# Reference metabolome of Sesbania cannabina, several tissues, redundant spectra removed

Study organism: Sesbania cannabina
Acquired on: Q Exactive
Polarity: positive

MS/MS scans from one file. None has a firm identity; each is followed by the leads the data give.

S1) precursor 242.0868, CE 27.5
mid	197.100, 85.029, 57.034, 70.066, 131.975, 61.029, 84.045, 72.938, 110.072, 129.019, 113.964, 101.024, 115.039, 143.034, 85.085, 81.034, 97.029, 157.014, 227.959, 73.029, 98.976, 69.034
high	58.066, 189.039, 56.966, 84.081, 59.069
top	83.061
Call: The ion is C7H16NO8+.
Fragment ions: 189.039 = C7H9O6+ (loss of 2 H2O + NH3); 157.014 = C6H5O5+ (loss of CH11NO3); 143.034 = C6H7O4+ (loss of CH9NO4); 129.019 = C5H5O4+; 115.039 = C5H7O3+; 101.024 = C4H5O3+; 97.029 = C5H5O2+; 85.029 = C4H5O2+; 81.034 = C5H5O+; 73.029 = C3H5O2+; 69.034 = C4H5O+; 61.029 = C2H5O2+; 57.034 = C3H5O+

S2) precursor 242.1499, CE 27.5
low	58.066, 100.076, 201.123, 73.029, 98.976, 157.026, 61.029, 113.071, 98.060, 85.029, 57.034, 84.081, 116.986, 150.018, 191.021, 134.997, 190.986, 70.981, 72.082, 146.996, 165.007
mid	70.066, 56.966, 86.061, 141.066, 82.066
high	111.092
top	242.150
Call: Best ion formula, uncertain: C11H20N3O3+.
Fragment ions: 242.150 = C11H20N3O3+ (precursor); 201.123 = C9H17N2O3+ (loss of C2H3N); 141.066 = C6H9N2O2+; 113.071 = C5H9N2O+; 111.092 = C6H11N2+; 100.076 = C5H10NO+; 98.060 = C5H8NO+; 86.061 = C4H8NO+; 85.029 = C4H5O2+; 84.081 = C5H10N+; 82.066 = C5H8N+; 73.029 = C3H5O2+; 72.082 = C4H10N+; 70.066 = C4H8N+; 61.029 = C2H5O2+; 58.066 = C3H8N+; 57.034 = C3H5O+

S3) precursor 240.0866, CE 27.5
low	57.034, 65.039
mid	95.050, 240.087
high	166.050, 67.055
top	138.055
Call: Likely formula C11H13NO5 ([M+H]+, ion C11H14NO5+).
Fragment ions: 240.087 = C11H14NO5+ (precursor); 166.050 = C8H8NO3+ (loss of C3H6O2); 138.055 = C7H8NO2+; 95.050 = C6H7O+; 67.055 = C5H7+; 65.039 = C5H5+; 57.034 = C3H5O+
